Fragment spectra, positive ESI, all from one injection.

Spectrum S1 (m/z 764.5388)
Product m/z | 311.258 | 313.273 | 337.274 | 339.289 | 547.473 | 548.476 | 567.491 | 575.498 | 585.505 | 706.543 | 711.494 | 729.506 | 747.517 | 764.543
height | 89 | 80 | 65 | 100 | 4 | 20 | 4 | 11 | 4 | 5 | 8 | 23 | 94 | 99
Best ion formula, uncertain: C40H79NO10P+. It comes off at 5.1 min.
Fragment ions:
764.543 C40H79NO10P+ (precursor)
747.517 C40H76O10P+ loss of NH3
729.506 C40H74O9P+ loss of H2O + NH3
711.494 C40H72O8P+ loss of 2 H2O + NH3
567.491 C35H68O3P+ loss of C5H11NO7
548.476 C31H67NO4P+
339.289 C21H39O3+
337.274 C21H37O3+
313.273 C19H37O3+
311.258 C19H35O3+

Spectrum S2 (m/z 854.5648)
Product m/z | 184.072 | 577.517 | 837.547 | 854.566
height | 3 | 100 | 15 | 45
A weak lead: PI 34:1, C43H81O13P, [M+NH4]+. It comes off at 5.6 min.
Fragment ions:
854.566 C43H85NO13P+ (precursor)
837.547 C43H82O13P+ loss of NH3
577.517 C37H69O4+

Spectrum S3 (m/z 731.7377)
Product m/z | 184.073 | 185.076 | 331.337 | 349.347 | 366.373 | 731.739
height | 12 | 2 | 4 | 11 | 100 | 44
Best ion formula, uncertain: C48H95N2O2+. It comes off at 5.4 min.
Fragment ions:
731.739 C48H95N2O2+ (precursor)
366.373 C24H48NO+
349.347 C24H45O+

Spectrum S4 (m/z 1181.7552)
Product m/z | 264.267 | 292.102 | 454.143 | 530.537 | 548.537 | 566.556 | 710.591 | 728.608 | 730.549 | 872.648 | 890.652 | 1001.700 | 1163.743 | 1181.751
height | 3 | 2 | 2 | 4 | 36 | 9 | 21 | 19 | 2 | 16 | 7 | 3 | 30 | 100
Best ion formula, uncertain: C59H109N2O21+. It comes off at 5.6 min.
Fragment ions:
1181.751 C59H109N2O21+ (precursor)
1163.743 C59H107N2O20+ loss of H2O
890.652 C48H92NO13+
872.648 C48H90NO12+
730.549 C40H76NO10+
728.608 C42H82NO8+
710.591 C42H80NO7+
292.102 C11H18NO8+
264.267 C18H34N+

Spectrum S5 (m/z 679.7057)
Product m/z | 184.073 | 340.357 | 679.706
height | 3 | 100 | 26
Best ion formula, uncertain: C44H91N2O2+. It comes off at 5.3 min.
Fragment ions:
679.706 C44H91N2O2+ (precursor)
340.357 C22H46NO+

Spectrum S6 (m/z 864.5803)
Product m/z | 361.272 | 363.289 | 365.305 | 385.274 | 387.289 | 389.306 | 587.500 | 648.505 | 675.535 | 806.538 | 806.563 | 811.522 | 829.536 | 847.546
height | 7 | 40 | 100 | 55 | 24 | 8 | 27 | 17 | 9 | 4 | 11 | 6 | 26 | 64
Best ion formula, uncertain: C48H83NO10P+. It comes off at 5.3 min.
Fragment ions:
847.546 C48H80O10P+ loss of NH3
829.536 C48H78O9P+ loss of H2O + NH3
811.522 C48H76O8P+ loss of 2 H2O + NH3
806.563 C46H81NO8P+ loss of C2H2O2
587.500 C38H67O4+
389.306 C25H41O3+
387.289 C25H39O3+
365.305 C23H41O3+
363.289 C23H39O3+
361.272 C23H37O3+

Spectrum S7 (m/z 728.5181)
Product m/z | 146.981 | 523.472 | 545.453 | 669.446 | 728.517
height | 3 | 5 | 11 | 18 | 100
Likely formula C38H76NO8P ([M+Na]+, ion C38H76NNaO8P+). It comes off at 5.8 min.
Fragment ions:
728.517 C38H76NNaO8P+ (precursor)
669.446 C35H67NaO8P+ loss of C3H9N
146.981 C2H5NaO4P+

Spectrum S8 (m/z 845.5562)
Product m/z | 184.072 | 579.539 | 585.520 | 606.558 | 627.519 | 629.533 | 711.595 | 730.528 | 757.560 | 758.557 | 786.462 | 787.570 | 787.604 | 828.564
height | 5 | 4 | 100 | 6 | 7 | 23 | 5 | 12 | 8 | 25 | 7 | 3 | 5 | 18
Best ion formula, uncertain: C45H82O12P+. It comes off at 5.6 min.
Fragment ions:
730.528 C44H75O6P+•
627.519 C37H71O7+
585.520 C39H69O3+

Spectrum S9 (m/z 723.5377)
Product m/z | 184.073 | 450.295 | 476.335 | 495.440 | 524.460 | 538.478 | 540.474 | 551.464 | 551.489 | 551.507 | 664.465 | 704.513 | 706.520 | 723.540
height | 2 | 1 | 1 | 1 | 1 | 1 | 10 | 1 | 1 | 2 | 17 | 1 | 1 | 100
Likely the lipid SM 34:2;O2 (C39H77N2O6P, [M+Na]+). It comes off at 5.3 min.
Fragment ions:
723.540 C39H77N2NaO6P+ (precursor)
664.465 C36H68NNaO6P+ loss of C3H9N

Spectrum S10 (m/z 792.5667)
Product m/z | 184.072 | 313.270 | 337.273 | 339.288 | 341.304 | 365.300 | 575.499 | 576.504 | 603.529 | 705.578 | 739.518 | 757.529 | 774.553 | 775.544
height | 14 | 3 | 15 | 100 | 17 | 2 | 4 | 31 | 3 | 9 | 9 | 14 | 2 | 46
Losses from the precursor: NH3 to 775.544, H2O + NH3 to 757.529. It comes off at 5.7 min.

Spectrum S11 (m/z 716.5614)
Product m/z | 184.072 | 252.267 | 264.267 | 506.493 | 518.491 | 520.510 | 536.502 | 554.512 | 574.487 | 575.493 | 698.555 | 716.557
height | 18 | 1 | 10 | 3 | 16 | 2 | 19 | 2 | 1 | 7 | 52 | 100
Candidate ion formulas, none certain: C47H74NO4+ (score 0.60, explains 100%). If right, neutral C47H73NO4, [M+H]+. If C47H74NO4+: assigned ions: 698.555 C47H72NO3+, 536.502 C34H66NO3+, 518.491 C34H64NO2+, 506.493 C33H64NO2+, 264.267 C18H34N+. Losses from the precursor: H2O to 698.555. It comes off at 5.9 min.

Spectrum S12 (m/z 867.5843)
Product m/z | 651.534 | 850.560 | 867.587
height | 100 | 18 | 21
Best ion formula, uncertain: C46H84NaO13+. Another ion of the same compound would help confirm this. It comes off at 5.8 min.

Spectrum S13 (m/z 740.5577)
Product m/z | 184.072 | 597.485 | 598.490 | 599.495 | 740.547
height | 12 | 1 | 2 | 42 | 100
Likely the lipid PC O-34:4 (C42H78NO7P, [M+H]+). A better scan would help confirm this. It comes off at 5.9 min.
Fragment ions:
184.072 C5H15NO4P+

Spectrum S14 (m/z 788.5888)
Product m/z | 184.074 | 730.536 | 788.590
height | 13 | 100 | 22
Best ion formula, uncertain: C42H83N3O8P+. It comes off at 5.5 min.
Fragment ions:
788.590 C42H83N3O8P+ (precursor)
730.536 C40H77NO8P+ loss of C2H6N2
184.074 C5H15NO4P+
Ranked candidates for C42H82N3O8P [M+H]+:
CCCCCCCCCCCCCCCC(=O)OCC(COP(=O)([O-])OCC[N+](C)(C)C)OC(=O)CCCCCCCCCCCCC1(CCCC)N=N1 (14%)
CCCCCCCCCCCCCCCCCC(=O)OCC(COP(=O)([O-])OCC[N+](C)(C)C)OC(=O)CCCCCCCCCCC1(CCCC)N=N1 (5%)
CCCCCCCCCCCCCCCCCC(=O)OCC(COP(=O)([O-])OCC[N+](C)(C)C)OC(=O)CCCCC1(CCCCCCCCCC)N=N1 (3%)
none of these (78%)

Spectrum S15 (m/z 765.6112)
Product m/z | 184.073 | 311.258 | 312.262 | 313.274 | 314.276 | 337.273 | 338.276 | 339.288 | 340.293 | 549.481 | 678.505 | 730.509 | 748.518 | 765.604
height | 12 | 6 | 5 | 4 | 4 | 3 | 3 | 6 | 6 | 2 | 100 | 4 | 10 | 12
A weak lead: SM 36:0;O4, C41H85N2O8P, [M+H]+. It comes off at 5.2 min.
Fragment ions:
765.604 C41H86N2O8P+ (precursor)
678.505 C36H73NO8P+ loss of C5H13N
339.288 C21H39O3+
313.274 C19H37O3+
311.258 C19H35O3+
184.073 C5H15NO4P+

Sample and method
Organism or sample type: Homo sapiens
Material: cultured cells
Genotype: ACADM knockdown (shACADM6)
Strain: GSC 8-11
Study: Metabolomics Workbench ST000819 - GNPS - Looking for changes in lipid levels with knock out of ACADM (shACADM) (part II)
